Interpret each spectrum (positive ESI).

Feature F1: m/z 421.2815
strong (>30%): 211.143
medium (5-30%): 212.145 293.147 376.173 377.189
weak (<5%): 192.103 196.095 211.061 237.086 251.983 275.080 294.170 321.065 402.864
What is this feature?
Best ion formula, uncertain: C22H37N4O4+. tR 2.9 min.
Assigned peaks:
211.143 C11H19N2O2+

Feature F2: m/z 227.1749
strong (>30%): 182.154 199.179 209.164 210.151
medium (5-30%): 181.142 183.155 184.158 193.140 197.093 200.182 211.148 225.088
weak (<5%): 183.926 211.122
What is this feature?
The ion is C12H23N2O2+. This scan alone may not settle the call. tR 3.3 min.

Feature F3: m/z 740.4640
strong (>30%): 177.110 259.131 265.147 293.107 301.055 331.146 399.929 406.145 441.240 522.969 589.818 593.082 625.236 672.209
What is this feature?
Best ion formula, uncertain: C32H70NO17+. This scan alone may not settle the call. Some main peaks are unassigned, so the spectrum may be mixed. tR 3.6 min.

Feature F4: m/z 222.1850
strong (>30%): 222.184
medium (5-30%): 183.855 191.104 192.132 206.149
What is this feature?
Best ion formula, uncertain: C14H24NO+. tR 4.1 min.

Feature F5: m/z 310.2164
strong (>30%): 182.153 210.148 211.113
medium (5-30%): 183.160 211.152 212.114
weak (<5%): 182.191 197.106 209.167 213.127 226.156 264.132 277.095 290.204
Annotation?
Best ion formula, uncertain: C21H28NO+. This scan alone may not settle the call. tR 4.8 min.

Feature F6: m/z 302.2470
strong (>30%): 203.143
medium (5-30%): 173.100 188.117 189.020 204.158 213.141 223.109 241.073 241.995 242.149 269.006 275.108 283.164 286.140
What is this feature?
Best ion formula, uncertain: C20H32NO+. tR 5.2 min.
Assigned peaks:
203.143 C14H19O+ (C6H13N lost)

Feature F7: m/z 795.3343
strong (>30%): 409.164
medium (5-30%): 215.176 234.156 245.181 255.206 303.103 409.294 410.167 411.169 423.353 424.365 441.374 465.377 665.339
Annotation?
Best ion formula, uncertain: C44H52NaO12+. This ion alone may not settle the call. tR 5.4 min.
Assigned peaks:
409.294 C24H41O5+
409.164 C24H25O6+
303.103 C20H15O3+

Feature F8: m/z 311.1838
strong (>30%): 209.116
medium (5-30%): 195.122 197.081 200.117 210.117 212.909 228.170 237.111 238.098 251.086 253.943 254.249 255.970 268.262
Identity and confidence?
Likely formula C17H26O5 ([M+H]+, ion C17H27O5+). This scan alone may not settle the call. tR 5.5 min.
Assigned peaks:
237.111 C13H17O4+ (C4H10O lost)
209.116 C12H17O3+ (C5H10O2 lost)
197.081 C10H13O4+ (C7H14O lost)
195.122 C8H19O5+ (C9H8 lost)

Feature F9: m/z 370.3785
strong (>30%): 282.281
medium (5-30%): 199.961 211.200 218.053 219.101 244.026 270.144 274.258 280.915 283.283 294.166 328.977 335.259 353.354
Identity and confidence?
Best ion formula, uncertain: C22H48N3O+. This scan alone may not settle the call. tR 5.5 min.

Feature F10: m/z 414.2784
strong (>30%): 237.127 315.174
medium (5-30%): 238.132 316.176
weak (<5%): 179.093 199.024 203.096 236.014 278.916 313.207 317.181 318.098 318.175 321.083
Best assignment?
Formula candidates: C21H40N3O3S+ 0.15. tR 5.7 min.

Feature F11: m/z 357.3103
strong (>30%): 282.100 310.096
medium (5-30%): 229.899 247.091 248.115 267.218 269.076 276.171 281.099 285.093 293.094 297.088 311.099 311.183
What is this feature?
The ion is C20H41N2O3+. This scan alone may not settle the call. Some main peaks are unassigned, so the spectrum may be mixed. tR 5.8 min.

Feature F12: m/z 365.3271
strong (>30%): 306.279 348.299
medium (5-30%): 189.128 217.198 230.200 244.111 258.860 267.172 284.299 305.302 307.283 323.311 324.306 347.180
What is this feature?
Mass differences fit NH3 to 348.299. Formula candidates: C21H41N4O+ 0.73. The first would be C21H40N4O as [M+H]+. Under C21H41N4O+: fragments: 348.299 C21H38N3O+, 306.279 C20H36NO+. tR 6.0 min.

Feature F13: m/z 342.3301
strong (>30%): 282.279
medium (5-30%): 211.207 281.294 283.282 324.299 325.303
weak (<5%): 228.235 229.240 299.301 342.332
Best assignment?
Tentatively N-[6-(diaminomethylideneamino)hexyl]dodecanamide, CCCCCCCCCCCC(=O)NCCCCCCN=C(N)N or a related isomer (C19H40N4O, [M+H]+). The selected precursor is its M+1 isotope peak. tR 6.1 min.

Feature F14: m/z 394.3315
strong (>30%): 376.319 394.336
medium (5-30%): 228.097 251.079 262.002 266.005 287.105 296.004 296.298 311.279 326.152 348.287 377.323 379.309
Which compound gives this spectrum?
Best ion formula, uncertain: C24H44NO3+. tR 6.1 min.

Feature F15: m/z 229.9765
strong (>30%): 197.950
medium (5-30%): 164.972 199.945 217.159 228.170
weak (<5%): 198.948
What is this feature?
Reads as inorganic or metal-containing ion. tR 6.1 min.

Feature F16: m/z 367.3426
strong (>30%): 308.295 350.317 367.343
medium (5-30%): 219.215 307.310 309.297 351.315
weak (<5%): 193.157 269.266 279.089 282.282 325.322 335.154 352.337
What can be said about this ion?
Mass differences fit NH3 to 350.317. Formula candidates: C21H43N4O+ 0.89. The first would be C21H42N4O as [M+H]+. Under C21H43N4O+: assigned ions: 350.317 C21H40N3O+, 325.322 C20H41N2O+, 308.295 C20H38NO+, 307.310 C20H39N2+. tR 6.2 min.

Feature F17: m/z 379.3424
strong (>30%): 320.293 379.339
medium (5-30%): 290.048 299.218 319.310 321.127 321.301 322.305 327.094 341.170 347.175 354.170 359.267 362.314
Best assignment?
Formula candidates: C22H43N4O+ 0.38. tR 6.2 min.

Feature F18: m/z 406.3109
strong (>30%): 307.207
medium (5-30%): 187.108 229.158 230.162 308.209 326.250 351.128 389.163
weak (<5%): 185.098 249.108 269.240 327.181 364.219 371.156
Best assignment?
Formula candidates: C28H40NO+ 0.14. tR 6.3 min.

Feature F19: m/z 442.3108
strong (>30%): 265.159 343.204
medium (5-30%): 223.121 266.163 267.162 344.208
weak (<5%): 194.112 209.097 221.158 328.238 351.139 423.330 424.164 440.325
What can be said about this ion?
Best ion formula, uncertain: C31H40NO+. tR 6.5 min.
Assigned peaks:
343.204 C25H27O+ (C6H13N lost)
265.159 C19H21O+ (C12H19N lost)

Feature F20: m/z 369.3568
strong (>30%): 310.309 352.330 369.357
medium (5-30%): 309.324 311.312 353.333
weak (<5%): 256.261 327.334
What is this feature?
Mass differences fit NH3 to 352.330. Formula candidates: C21H45N4O+ 0.60. The first would be C21H44N4O as [M+H]+. Under C21H45N4O+: main product ions: 352.330 C21H42N3O+, 310.309 C20H40NO+. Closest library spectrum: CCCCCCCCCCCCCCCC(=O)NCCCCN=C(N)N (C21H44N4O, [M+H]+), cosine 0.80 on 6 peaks; too weak to name it. tR 6.6 min.

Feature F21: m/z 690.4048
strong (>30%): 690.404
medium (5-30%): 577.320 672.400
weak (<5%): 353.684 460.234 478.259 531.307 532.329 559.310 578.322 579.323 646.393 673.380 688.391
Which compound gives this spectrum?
Best ion formula, uncertain: C33H57N5NaO9+. tR 6.7 min.
Assigned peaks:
690.404 precursor
673.380 C33H54N4NaO9+ (NH3 lost)
646.393 C32H55N4NaO8+•
559.310 C27H44N4NaO7+ (C6H13NO2 lost)
460.234 C25H34NO7+
Candidates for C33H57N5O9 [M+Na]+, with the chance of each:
Stephensiolide F, CCCCCCC=CCCCC(=O)NC1C(=O)NC(CO)C(=O)NC(CO)C(=O)NC(C(C)C)C(=O)NC(C(C)CC)C(=O)OC1C, p=0.20
other, p=0.80

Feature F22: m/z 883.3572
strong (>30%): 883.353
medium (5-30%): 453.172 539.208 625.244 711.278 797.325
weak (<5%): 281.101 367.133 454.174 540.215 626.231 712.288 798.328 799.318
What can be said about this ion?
Best ion formula, uncertain: C40H60NaO20+. tR 6.8 min.
Assigned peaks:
883.353 precursor
797.325 C38H53O18+ (C2H7NaO2 lost)
712.288 C32H49NaO16+•
625.244 C28H42NaO14+
540.215 C24H37NaO12+•
539.208 C24H36NaO12+
453.172 C20H30NaO10+
367.133 C25H19O3+
281.101 C14H17O6+

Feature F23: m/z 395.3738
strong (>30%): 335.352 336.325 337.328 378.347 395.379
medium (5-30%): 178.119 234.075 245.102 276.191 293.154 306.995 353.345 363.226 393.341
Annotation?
Mass differences fit NH3 to 378.347, C2H4O2 to 335.352. tR 6.9 min.

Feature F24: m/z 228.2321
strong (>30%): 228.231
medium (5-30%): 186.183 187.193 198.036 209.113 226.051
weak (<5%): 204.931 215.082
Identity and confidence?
Best ion formula, uncertain: C14H30NO+. tR 7.0 min.

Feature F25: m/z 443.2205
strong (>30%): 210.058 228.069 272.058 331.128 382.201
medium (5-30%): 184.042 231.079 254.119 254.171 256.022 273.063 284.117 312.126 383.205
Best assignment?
Best ion formula, uncertain: C21H35N2O6S+. tR 7.2 min.
Assigned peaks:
312.126 C15H22NO4S+ (C6H13NO2 lost)
284.117 C10H22NO6S+ (C11H13N lost)
272.058 C11H14NO5S+ (C10H21NO lost)
228.069 C10H14NO3S+
210.058 C10H12NO2S+
184.042 C8H10NO2S+
Candidates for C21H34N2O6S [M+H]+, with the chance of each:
CC(C)CC(=O)OC(CC(C(C)C)N(C)C(=O)OC(C)(C)C)c1nc(C(=O)O)cs1, p=0.29
other, p=0.71

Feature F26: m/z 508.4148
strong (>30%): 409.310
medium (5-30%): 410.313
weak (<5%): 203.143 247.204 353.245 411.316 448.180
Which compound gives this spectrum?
Best ion formula, uncertain: C34H54NO2+. tR 7.2 min.
Assigned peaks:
409.310 C28H41O2+ (C6H13N lost)
203.143 C14H19O+

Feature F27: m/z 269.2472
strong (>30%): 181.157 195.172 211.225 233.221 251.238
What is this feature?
Likely formula C17H32O2 ([M+H]+, ion C17H33O2+). Some main peaks are unassigned, so the spectrum may be mixed. tR 8.3 min.

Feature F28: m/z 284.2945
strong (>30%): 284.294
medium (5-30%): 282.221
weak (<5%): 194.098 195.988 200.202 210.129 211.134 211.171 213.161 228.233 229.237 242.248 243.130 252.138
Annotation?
Best ion formula, uncertain: C18H38NO+. tR 8.4 min.

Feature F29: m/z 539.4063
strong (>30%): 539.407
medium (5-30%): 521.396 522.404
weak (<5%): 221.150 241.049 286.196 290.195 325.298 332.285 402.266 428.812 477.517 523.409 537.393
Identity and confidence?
Best ion formula, uncertain: C33H56NaO4+. tR 8.6 min.
Assigned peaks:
539.407 precursor
522.404 C33H55NaO3+•
521.396 C33H54NaO3+ (H2O lost)

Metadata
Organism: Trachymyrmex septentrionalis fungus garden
MS platform: maXis
Extract: dichloromethane/methanol
Method: C18 reversed phase, ESI, maXis Q-TOF
Material: fungus garden
Dataset: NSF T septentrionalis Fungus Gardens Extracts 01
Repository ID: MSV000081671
